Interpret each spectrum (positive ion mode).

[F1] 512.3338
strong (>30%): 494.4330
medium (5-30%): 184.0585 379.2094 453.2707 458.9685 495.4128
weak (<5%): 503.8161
Composition C24H51NO8P+; not identified further. This scan alone may not settle the call. Some main peaks are unassigned, so the spectrum may be mixed. RT = 457 s

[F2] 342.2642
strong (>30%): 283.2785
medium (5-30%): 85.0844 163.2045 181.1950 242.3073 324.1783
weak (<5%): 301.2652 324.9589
Tentative composition C19H36NO4+. This scan alone may not settle the call. Some main peaks are unassigned, so the spectrum may be mixed. RT = 471 s

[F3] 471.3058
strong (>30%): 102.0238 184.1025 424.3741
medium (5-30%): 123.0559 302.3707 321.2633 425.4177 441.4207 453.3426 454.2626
Tentative composition C24H43N2O7+. This scan alone may not settle the call. Some main peaks are unassigned, so the spectrum may be mixed. RT = 480 s

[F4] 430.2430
strong (>30%): 216.1229 [C10H18NO4+] 430.2434 [precursor]
medium (5-30%): 123.1167 [C9H15+] 176.0916 [C7H14NO4+]
weak (<5%): 242.1386 [C12H20NO4+]
Tentatively COC(=O)CCC(=O)OCCN1C(C)(C)CC(OC(=O)CCC(=O)OC)CC1(C)C (C21H35NO8, [M+H]+). RT = 487 s.
Structure candidates for C21H35NO8 [M+H]+, most likely first: COC(=O)CCC(=O)OCCN1C(C)(C)CC(OC(=O)CCC(=O)OC)CC1(C)C 69%; CC1(C)CC(OC(=O)CCCC(=O)O)CC(C)(C)N1CCOC(=O)CCCC(=O)O (in silico) 3%; not listed 28%

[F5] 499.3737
strong (>30%): 116.0517 302.2595 [C21H34O+•] 316.2961 399.3019 [C25H39N2O2+]
medium (5-30%): 184.2230 198.1621 359.3683 [C26H47+] 365.2369 424.3408 [C25H46NO4+] 481.4444
Likely formula C27H50N2O6 ([M+H]+, ion C27H51N2O6+). This scan alone may not settle the call. RT = 489 s

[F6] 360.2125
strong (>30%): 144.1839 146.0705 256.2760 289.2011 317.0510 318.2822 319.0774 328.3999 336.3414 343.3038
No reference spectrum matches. No formula scored well. Low-mass fragments fit 146.0705 C8H8N3+. RT = 492 s

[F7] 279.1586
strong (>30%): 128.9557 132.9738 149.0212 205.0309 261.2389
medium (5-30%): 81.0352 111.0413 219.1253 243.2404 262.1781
Composition C16H23O4+; not identified further. This scan alone may not settle the call. Some main peaks are unassigned, so the spectrum may be mixed. RT = 493 s

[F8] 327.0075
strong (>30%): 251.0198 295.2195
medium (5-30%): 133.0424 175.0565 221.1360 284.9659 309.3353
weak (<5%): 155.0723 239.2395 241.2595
Composition C9H19Cl3O4P+; not identified further. This scan alone may not settle the call. Some main peaks are unassigned, so the spectrum may be mixed. RT = 494 s

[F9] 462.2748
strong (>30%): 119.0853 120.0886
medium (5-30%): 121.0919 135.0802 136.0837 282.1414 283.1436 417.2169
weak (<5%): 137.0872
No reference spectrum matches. Formula candidates: C28H36N3O3+, score 0.19. Losses from the precursor: C2H7N to 417.2169. Low-mass fragments fit 119.0853 C9H11+. RT = 498 s

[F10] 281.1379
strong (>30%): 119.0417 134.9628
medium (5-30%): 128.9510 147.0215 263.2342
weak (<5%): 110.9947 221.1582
Composition C15H21O5+; not identified further. This scan alone may not settle the call. Some main peaks are unassigned, so the spectrum may be mixed. RT = 501 s

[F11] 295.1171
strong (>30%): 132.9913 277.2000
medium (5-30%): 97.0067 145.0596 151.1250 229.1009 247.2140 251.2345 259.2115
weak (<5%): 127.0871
Composition C15H19O6+; not identified further. This scan alone may not settle the call. Some main peaks are unassigned, so the spectrum may be mixed. RT = 502 s

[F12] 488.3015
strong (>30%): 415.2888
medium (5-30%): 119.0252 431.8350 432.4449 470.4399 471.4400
Tentative composition C28H42NO6+. This scan alone may not settle the call. RT = 516 s

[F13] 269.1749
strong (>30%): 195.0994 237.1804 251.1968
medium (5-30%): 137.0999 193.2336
Composition C15H25O4+; not identified further. This scan alone may not settle the call. Some main peaks are unassigned, so the spectrum may be mixed. RT = 519 s

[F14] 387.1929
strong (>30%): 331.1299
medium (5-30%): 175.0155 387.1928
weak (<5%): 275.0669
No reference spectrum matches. Formula candidates: C19H32O6P+, score 0.16. Losses from the precursor: C4H8 to 331.1299. RT = 524 s

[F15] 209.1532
strong (>30%): 209.1535 [precursor]
medium (5-30%): 153.0910 [C9H13O2+] 167.1066 [C10H15O2+]
weak (<5%): 109.1009 [C8H13+] 123.1167 [C9H15+] 127.0124 163.1482 [C12H19+] 165.1637 [C12H21+] 181.0592 191.1435 [C13H19O+]
Likely formula C13H20O2 ([M+H]+, ion C13H21O2+). RT = 530 s

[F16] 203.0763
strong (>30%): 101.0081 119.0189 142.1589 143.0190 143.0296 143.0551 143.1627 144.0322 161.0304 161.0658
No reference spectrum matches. No formula scored well. Losses from the precursor: C2H2O to 161.0658, C3H6 to 161.0304, C2H4O2 to 143.0551. RT = 533 s

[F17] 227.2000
strong (>30%): 227.2003 [precursor]
medium (5-30%): 95.0851 [C7H11+] 109.1008 [C8H13+] 121.1008 [C9H13+] 135.1169 149.1320 [C11H17+] 151.1123 151.1477 [C11H19+] 191.1791 [C14H23+] 199.1018
Likely formula C14H26O2 ([M+H]+, ion C14H27O2+). RT = 534 s

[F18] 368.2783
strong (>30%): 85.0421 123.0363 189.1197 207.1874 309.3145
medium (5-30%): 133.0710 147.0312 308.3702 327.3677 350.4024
Tentative composition C21H38NO4+. This scan alone may not settle the call. Some main peaks are unassigned, so the spectrum may be mixed. RT = 543 s

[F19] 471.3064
strong (>30%): 371.2552 [C19H35N2O5+]
medium (5-30%): 302.2589 331.2533 372.2919 424.3756
weak (<5%): 184.2007 415.3686
Tentative composition C24H43N2O7+. This scan alone may not settle the call. RT = 547 s

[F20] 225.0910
strong (>30%): 197.0960 [C14H13O+] 225.0910 [precursor]
medium (5-30%): 105.0332 [C7H5O+] 165.0698 [C13H9+]
Tentatively methyl 2-hydroxy-2,2-diphenylacetate, COC(=O)C(O)(c1ccccc1)c1ccccc1 (C15H14O3, [M+H-H2O]+). RT = 549 s.
Structure candidates for C15H14O3 [M+H-H2O]+, most likely first: methyl 2-hydroxy-2,2-diphenylacetate, COC(=O)C(O)(c1ccccc1)c1ccccc1 69%; not listed 31%

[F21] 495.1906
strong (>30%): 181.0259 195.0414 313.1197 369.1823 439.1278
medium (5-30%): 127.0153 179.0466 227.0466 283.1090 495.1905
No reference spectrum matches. Formula candidates: C21H37O9P2+, score 0.28. Losses from the precursor: C4H8 to 439.1278. RT = 551 s

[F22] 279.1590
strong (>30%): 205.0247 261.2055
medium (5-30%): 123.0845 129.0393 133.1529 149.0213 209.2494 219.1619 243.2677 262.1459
Composition C16H23O4+; not identified further. This scan alone may not settle the call. Some main peaks are unassigned, so the spectrum may be mixed. RT = 569 s

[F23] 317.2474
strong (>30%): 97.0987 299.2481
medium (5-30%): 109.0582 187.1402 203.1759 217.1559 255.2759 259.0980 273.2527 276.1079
Composition C21H33O2+; not identified further. This scan alone may not settle the call. Some main peaks are unassigned, so the spectrum may be mixed. RT = 578 s

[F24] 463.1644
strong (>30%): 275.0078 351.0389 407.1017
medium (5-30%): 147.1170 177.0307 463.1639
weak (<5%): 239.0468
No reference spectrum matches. No formula scored well. Losses from the precursor: C4H8 to 407.1017. Low-mass fragments fit 147.1170 C11H15+. RT = 578 s

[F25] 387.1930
strong (>30%): 331.1302
medium (5-30%): 175.0153 231.0780 275.0679 387.1931
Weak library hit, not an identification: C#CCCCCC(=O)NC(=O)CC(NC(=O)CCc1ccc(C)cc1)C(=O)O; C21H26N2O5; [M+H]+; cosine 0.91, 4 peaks. Formula candidates: C19H32O6P+, score 0.15. Losses from the precursor: C4H8 to 331.1302. RT = 583 s

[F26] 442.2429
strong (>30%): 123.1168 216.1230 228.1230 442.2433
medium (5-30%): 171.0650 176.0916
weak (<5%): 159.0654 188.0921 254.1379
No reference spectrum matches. Formula candidates: C22H36NO8+, score 0.64. Assuming C22H36NO8+: main product ions: 254.1379 C13H20NO4+, 228.1230 C11H18NO4+, 216.1230 C10H18NO4+, 188.0921 C8H14NO4+, 176.0916 C7H14NO4+, 171.0650 C8H11O4+, 159.0654 C7H11O4+, 123.1168 C9H15+. RT = 584 s

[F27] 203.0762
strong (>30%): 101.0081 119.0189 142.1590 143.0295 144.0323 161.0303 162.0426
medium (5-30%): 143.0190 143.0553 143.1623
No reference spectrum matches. No formula scored well. Losses from the precursor: C3H6 to 161.0303, C2H4O2 to 143.0553. RT = 596 s

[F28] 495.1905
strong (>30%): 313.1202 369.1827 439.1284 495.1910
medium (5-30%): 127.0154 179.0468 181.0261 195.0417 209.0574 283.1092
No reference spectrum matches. Formula candidates: C21H37O9P2+, score 0.30. Losses from the precursor: C4H8 to 439.1284. RT = 609 s

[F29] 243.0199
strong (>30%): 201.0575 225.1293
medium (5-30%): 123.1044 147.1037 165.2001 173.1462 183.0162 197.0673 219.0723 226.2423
Reads as inorganic or metal-containing ion. This scan alone may not settle the call. RT = 619 s

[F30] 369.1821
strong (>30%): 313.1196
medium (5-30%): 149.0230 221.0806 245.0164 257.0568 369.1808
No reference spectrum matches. Formula candidates: C19H30O5P+, score 0.43. Losses from the precursor: C4H8 to 313.1196. RT = 619 s

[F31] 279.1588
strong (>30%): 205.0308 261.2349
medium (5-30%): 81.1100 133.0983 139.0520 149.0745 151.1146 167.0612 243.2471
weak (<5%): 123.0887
Composition C16H23O4+; not identified further. This scan alone may not settle the call. Some main peaks are unassigned, so the spectrum may be mixed. RT = 628 s

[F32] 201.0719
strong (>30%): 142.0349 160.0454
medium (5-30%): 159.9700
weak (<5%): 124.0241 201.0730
Reads as magnesium adduct ion (MgC6H13N2O4+). RT = 630 s

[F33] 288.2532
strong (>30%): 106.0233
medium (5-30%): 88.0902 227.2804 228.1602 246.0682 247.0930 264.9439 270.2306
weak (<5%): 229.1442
Tentative composition C16H34NO3+. This scan alone may not settle the call. Some main peaks are unassigned, so the spectrum may be mixed. RT = 632 s

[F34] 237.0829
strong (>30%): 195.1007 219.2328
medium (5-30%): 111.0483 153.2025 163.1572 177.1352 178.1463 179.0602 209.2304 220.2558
Reads as calcium adduct ion (CaC8H21O3S+). This scan alone may not settle the call. RT = 633 s

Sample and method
Sample origin: Papio anubis
Instrument: LTQ Orbitrap Velos (Thermo Scientific)
Run details: material: fetal cardiac tissue
Dataset: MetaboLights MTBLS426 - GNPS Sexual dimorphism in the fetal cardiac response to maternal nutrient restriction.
